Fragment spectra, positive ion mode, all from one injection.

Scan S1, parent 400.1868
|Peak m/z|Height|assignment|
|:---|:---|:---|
|235.1077|136|C12H15N2O3+|
|207.1129|952|C11H15N2O2+|
|166.0863|99|C9H12NO2+|
|162.0915|162|C10H12NO+|
|144.0808|182|C10H10N+|
|120.0811|1000|C8H10N+|
|105.0704|33||
|103.0547|41|C8H7+|
|87.0559|156|C3H7N2O+|
|60.0453|117|C2H6NO+|
ID: [M+H]+ of C21H25N3O5; probably Ser-Phe-Phe, NC(CO)C(=O)NC(Cc1ccccc1)C(=O)NC(Cc1ccccc1)C(=O)O or a near isomer. (p = 0.78). Energy setting: 27.5.
Candidates for C21H25N3O5 [M+H]+, with the chance of each: Ser-Phe-Phe, NC(CO)C(=O)NC(Cc1ccccc1)C(=O)NC(Cc1ccccc1)C(=O)O: 0.78; none of these: 0.22

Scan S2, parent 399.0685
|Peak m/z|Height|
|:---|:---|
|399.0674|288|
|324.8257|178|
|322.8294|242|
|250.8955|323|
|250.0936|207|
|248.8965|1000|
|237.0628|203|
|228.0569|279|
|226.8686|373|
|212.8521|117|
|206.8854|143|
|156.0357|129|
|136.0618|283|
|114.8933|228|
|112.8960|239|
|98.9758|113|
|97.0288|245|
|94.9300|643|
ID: Low-mass fragments fit 136.0618 C5H6N5+, 97.0288 C5H5O2+. Often a marker: 136.0618 (protonated adenine); isomers are possible. Energy setting: 27.5.

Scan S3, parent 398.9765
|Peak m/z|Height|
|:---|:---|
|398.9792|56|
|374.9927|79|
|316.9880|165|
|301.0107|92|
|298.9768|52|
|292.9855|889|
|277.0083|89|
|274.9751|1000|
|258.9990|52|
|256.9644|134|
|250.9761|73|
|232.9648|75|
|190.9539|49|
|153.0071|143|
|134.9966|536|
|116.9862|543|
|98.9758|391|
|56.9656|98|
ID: Likely inorganic or metal-containing ion. (p = 0.80). Energy setting: 27.5.

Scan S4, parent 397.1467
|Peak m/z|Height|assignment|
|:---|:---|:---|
|397.1469|1000|C17H26NaO9+ precursor|
|367.1357|7||
|235.0939|87|C11H16NaO4+|
|234.0864|75|C11H15NaO4+•|
|219.0627|16|C10H12NaO4+|
|189.0529|7|C9H10NaO3+|
|185.0425|25|C6H10NaO5+|
|65.9155|5||
ID: [M+Na]+ of C17H26O9; a weak lead is Dihydrosyringin, COc1cc(CCCO)cc(OC)c1OC1OC(CO)C(O)C(O)C1O or something close to it. (p = 0.54). Energy setting: 27.5.
Candidates for C17H26O9 [M+Na]+, with the chance of each: Dihydrosyringin, COc1cc(CCCO)cc(OC)c1OC1OC(CO)C(O)C(O)C1O: 0.54; none of these: 0.46

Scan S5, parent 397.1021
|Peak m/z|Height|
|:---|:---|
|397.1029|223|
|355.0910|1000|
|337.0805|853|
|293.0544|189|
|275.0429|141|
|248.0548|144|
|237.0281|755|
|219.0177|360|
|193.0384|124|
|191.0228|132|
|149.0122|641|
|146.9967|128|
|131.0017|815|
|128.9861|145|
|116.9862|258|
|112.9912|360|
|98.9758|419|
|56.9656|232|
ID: Probably not a sample metabolite as such: calcium adduct ion, CaC13H25O11+. (p = 0.87). Energy setting: 27.5.

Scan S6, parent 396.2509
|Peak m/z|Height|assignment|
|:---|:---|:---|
|396.2513|53|C18H39NO6P+ precursor|
|298.2743|355|C18H36NO2+ loss of H3PO4|
|280.2638|92||
|262.2543|34||
|95.0861|77|C7H11+|
|93.0705|34||
|91.0548|33||
|81.0706|102|C6H9+|
|79.0547|38||
|74.0608|74|C3H8NO+|
|69.0706|41|C5H9+|
|67.0550|89|C5H7+|
|60.0453|1000|C2H6NO+|
|55.0550|45|C4H7+|
ID: Tentatively the lipid SPBP 18:1;O3 (C18H38NO6P, [M+H]+). (p = 0.52). Energy setting: 27.5.

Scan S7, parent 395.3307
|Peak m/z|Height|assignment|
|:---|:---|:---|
|395.3304|386|C28H43O+ precursor|
|377.3204|146|C28H41+ loss of H2O|
|311.2357|100||
|293.2258|92||
|251.1802|118|C19H23+|
|211.1485|93|C16H19+|
|209.1321|66|C16H17+|
|157.1015|82|C12H13+|
|125.1327|123|C9H17+|
|109.1015|79|C8H13+|
|107.0858|67|C8H11+|
|95.0861|121|C7H11+|
|83.0862|276|C6H11+|
|81.0706|146|C6H9+|
|69.0707|1000|C5H9+|
|67.0550|72|C5H7+|
|57.0708|165|C4H9+|
|55.0551|109|C4H7+|
ID: Likely formula C28H42O ([M+H]+, ion C28H43O+). Class: Steroids and steroid derivatives. (p = 0.76). Energy setting: 27.5.
Candidates, with the chance of each: CC(C)C(C)C=CC(C)C1CC=C2C3=C(CCC21C)C1(C)CCC(O)CC1=CC3 as [M+H]+: 0.34; Cerevisterol, CC(C)C(C)C=CC(C)C1CCC2C3=CC(O)C4(O)CC(O)CCC4(C)C3CCC21C as [M+H-2H2O]+: 0.14; none of these: 0.52

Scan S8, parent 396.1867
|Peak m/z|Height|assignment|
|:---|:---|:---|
|131.1070|41|C7H15O2+|
|113.0965|1000|C7H13O+|
|95.0862|56|C7H11+|
|85.0291|43|C4H5O2+|
|81.0342|33||
ID: Ion formula probably C16H30NO10+. (p = 0.51). Energy setting: 27.5.

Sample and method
Species named by the depositors: Taraxacum mongolicum
Acquired on: Q Exactive
Dataset: Reference metabolome of Taraxacum mongolicum, several tissues, redundant spectra removed
